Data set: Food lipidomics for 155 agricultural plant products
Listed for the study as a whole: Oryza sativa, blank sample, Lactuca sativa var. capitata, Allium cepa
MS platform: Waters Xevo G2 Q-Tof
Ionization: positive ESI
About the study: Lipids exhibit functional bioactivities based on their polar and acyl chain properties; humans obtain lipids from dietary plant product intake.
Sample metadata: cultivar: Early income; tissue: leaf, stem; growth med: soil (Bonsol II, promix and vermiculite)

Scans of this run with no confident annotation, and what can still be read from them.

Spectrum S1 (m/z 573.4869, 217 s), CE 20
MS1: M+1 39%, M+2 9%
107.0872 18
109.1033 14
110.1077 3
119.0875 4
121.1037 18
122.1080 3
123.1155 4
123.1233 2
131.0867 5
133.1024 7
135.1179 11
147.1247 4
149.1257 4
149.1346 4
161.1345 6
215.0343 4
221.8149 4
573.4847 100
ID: Tentative composition C37H65O4+. A better scan would help confirm this.

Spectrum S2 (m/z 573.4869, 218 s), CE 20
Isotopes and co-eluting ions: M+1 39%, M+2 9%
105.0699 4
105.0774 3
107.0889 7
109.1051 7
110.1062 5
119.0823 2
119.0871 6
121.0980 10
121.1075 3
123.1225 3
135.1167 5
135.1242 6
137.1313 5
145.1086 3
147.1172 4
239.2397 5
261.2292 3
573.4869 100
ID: Tentative composition C37H65O4+. A better scan would help confirm this.

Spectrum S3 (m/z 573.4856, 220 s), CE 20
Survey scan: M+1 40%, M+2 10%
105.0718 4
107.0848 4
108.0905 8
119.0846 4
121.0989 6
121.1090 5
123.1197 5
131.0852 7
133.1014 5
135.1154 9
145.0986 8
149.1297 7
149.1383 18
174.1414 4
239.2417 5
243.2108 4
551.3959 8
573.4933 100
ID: Tentative composition C37H65O4+. A better scan would help confirm this.

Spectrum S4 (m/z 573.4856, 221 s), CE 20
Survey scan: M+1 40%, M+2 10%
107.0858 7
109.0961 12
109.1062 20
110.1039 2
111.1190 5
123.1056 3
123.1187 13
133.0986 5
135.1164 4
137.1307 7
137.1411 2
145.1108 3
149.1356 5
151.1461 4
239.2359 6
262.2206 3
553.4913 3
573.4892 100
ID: Tentative composition C37H65O4+. A better scan would help confirm this.

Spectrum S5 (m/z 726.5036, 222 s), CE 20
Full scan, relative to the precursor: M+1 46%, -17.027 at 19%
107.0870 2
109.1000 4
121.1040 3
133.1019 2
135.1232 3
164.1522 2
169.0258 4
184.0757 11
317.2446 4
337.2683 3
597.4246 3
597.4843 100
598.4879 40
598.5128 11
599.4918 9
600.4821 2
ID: Ion formula C40H73NO8P+; adduct and structure open.

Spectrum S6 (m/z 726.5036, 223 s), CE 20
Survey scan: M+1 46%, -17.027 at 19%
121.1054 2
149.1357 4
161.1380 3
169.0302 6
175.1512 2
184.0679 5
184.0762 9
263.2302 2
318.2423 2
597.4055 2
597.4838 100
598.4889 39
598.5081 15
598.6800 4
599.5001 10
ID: Ion formula C40H73NO8P+; adduct and structure open.

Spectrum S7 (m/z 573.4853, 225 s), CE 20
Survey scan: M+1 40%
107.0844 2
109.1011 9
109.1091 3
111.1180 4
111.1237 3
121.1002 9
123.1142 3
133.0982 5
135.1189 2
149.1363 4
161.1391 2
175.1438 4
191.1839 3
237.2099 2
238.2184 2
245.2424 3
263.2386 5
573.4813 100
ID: Tentative composition C37H65O4+. A better scan would help confirm this.

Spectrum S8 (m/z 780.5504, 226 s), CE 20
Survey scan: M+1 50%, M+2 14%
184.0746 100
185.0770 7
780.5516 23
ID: Likely formula C44H78NO8P ([M+H]+, ion C44H79NO8P+). Class: Glycerophospholipids. A better scan would help confirm this. Estimated probability 0.90.

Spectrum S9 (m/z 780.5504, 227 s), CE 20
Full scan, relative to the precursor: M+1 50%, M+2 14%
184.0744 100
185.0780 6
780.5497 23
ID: Likely formula C44H78NO8P ([M+H]+, ion C44H79NO8P+). Class: Glycerophospholipids. A better scan would help confirm this. Estimated probability 0.90.

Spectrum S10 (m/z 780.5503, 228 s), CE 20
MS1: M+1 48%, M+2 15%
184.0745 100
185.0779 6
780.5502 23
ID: Likely formula C44H78NO8P ([M+H]+, ion C44H79NO8P+). Class: Glycerophospholipids. A better scan would help confirm this. Estimated probability 0.90.

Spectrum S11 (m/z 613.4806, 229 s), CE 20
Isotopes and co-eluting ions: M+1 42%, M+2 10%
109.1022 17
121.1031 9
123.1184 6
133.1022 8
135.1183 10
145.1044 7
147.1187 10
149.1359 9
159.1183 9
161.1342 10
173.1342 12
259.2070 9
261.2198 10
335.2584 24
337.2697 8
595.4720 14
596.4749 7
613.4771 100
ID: Likely formula C39H64O5 ([M+H]+, ion C39H65O5+). A better scan would help confirm this. Estimated probability 0.88.
Fragment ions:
  613.4771 C39H65O5+ (precursor)
  595.4720 C39H63O4+ loss of H2O
  335.2584 C21H35O3+
  261.2198 C18H29O+
  259.2070 C18H27O+
  173.1342 C13H17+
  161.1342 C12H17+
  159.1183 C12H15+
  147.1187 C11H15+
  135.1183 C10H15+
  133.1022 C10H13+
  123.1184 C9H15+
  109.1022 C8H13+

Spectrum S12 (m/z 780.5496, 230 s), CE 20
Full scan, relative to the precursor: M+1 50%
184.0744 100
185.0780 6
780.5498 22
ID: Likely formula C44H78NO8P ([M+H]+, ion C44H79NO8P+). Class: Glycerophospholipids. A better scan would help confirm this. Estimated probability 0.88.

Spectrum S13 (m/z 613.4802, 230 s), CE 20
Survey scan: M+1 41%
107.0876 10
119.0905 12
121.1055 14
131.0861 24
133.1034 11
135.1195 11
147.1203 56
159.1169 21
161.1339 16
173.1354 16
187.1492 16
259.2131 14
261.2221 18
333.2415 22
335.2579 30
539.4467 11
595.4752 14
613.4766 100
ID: Ion formula C39H65O5+; adduct and structure open. Estimated probability 1.00.
Fragment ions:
  613.4766 C39H65O5+ (precursor)
  595.4752 C39H63O4+ loss of H2O
  539.4467 C36H59O3+ loss of C3H6O2
  335.2579 C21H35O3+
  333.2415 C21H33O3+
  261.2221 C18H29O+
  187.1492 C14H19+
  161.1339 C12H17+
  159.1169 C12H15+
  131.0861 C10H11+

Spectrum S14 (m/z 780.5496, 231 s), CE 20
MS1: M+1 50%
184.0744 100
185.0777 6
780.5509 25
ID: Likely formula C44H78NO8P ([M+H]+, ion C44H79NO8P+). Class: Glycerophospholipids. A better scan would help confirm this. Estimated probability 0.88.

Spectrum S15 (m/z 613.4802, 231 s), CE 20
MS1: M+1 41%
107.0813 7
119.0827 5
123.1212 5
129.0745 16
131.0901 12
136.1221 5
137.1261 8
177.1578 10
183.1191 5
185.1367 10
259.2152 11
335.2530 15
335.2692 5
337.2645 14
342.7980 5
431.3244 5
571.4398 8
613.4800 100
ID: Tentative composition C39H65O5+. A better scan would help confirm this.
